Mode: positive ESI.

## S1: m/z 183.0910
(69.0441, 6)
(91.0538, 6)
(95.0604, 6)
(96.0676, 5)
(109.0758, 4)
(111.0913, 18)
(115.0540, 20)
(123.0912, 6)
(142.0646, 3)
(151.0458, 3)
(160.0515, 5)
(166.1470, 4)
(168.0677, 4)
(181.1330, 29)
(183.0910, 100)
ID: [M+H]+ of C12H10N2, probably Harman, Cc1nccc2c1[nH]c1ccccc12. RT 3.8 min.

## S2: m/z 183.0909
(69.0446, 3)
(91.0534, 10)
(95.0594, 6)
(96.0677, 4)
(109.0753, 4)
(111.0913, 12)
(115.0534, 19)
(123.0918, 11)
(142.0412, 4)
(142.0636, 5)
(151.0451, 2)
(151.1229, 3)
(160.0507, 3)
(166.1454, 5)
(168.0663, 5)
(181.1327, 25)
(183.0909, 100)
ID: [M+H]+ of C12H10N2, probably Harman, Cc1nccc2c1[nH]c1ccccc12. RT 3.8 min.

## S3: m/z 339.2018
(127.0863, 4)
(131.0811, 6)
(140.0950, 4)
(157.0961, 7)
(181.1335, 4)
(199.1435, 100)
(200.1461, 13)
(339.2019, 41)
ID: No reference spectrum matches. Ranked ion formulas (unconfirmed): C16H27N4O4+ (score 0.41, explains 85%). Small ions: 131.0811 C5H11N2O2+. RT 3.8 min.

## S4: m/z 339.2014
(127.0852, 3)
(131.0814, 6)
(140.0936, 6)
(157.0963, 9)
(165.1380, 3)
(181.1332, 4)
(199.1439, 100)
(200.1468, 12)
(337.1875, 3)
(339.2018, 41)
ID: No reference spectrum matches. Ranked ion formulas (unconfirmed): C16H27N4O4+ (score 0.26, explains 82%). RT 3.9 min.

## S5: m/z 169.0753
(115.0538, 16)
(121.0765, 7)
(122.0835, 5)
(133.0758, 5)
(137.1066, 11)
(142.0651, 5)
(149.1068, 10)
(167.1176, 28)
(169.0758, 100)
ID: Ion formula C11H9N2+; adduct and structure open. RT 3.9 min.

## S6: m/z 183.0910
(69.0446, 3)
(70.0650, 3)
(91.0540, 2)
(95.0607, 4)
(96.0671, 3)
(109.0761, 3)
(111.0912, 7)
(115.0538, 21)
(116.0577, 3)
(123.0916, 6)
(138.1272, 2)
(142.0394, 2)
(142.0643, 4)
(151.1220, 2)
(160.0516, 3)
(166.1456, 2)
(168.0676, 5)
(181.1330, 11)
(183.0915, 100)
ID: [M+H]+ of C12H10N2, probably Harman, Cc1nccc2c1[nH]c1ccccc12. RT 3.9 min.

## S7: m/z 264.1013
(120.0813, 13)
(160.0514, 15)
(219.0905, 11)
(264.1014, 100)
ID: Ion formula C17H14NO2+; adduct and structure open. This scan alone may not settle the call. RT 4.0 min.

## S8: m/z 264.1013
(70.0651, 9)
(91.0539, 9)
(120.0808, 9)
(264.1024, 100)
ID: Ion formula C17H14NO2+; adduct and structure open. This scan alone may not settle the call. RT 4.1 min.

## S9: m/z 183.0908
(70.0644, 2)
(91.0541, 4) <C7H7+>
(111.0917, 2)
(115.0542, 19) <C9H7+>
(116.0564, 2)
(120.0458, 1)
(142.0412, 2)
(142.0652, 5) <C10H8N+>
(151.0470, 2)
(156.0800, 1) <C11H10N+>
(160.0526, 4)
(168.0682, 4) <C11H8N2+•>
(169.0585, 2)
(181.1341, 5)
(183.0919, 100) <precursor>
ID: [M+H]+ of C12H10N2, probably Harman, Cc1nccc2c1[nH]c1ccccc12. Likely class: Harmala alkaloids. (p = 0.90). RT 4.1 min.
Candidates for C12H10N2 [M+H]+, with the chance of each: Harman, Cc1nccc2c1[nH]c1ccccc12, p=0.90; something else, p=0.10

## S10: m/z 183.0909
(70.0651, 1)
(91.0544, 4) <C7H7+>
(111.0925, 2)
(115.0548, 19) <C9H7+>
(116.0572, 2)
(140.0500, 1) <C10H6N+>
(142.0419, 2)
(142.0665, 5)
(151.0473, 1)
(160.0529, 2)
(167.0616, 1)
(168.0687, 4) <C11H8N2+•>
(169.0581, 1)
(181.1344, 3)
(183.0925, 100) <precursor>
ID: [M+H]+ of C12H10N2, probably Harman, Cc1nccc2c1[nH]c1ccccc12. Likely class: Harmala alkaloids. (p = 0.88). RT 4.2 min.
Candidates for C12H10N2 [M+H]+, with the chance of each: Harman, Cc1nccc2c1[nH]c1ccccc12, p=0.88; something else, p=0.12

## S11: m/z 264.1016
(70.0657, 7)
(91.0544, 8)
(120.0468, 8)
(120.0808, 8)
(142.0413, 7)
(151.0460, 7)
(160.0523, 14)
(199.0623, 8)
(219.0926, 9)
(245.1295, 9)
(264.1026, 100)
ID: Best ion formula, uncertain: C17H14NO2+. This scan alone may not settle the call. RT 4.3 min.

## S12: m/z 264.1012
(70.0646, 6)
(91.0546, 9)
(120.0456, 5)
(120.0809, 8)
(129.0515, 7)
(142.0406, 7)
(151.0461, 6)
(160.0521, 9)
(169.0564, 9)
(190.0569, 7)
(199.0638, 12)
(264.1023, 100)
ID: Best ion formula, uncertain: C17H14NO2+. This scan alone may not settle the call. RT 4.3 min.

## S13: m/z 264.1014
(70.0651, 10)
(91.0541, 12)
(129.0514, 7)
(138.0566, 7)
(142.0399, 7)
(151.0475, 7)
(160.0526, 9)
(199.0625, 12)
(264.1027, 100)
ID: Best ion formula, uncertain: C17H14NO2+. This scan alone may not settle the call. RT 4.3 min.

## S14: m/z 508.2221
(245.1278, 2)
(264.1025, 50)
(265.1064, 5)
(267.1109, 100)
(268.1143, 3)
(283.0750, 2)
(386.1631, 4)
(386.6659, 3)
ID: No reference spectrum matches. Ranked ion formulas (unconfirmed): C31H30N3O4+ (score 0.09, explains 88%). RT 4.5 min.

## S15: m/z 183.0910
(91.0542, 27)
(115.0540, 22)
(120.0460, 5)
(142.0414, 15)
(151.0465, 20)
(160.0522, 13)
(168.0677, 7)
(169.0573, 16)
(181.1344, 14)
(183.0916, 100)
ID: [M+H]+ of C12H10N2, probably Harman, Cc1nccc2c1[nH]c1ccccc12. RT 4.6 min.

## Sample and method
Organism: Burkholderia
Acquired on: impact
Time: 48 h
Extract: ethyl acetate
Strain: Burkholderia cenocepacia K56-2
Medium: LB
Title: Burkholderia trimethoprim LB
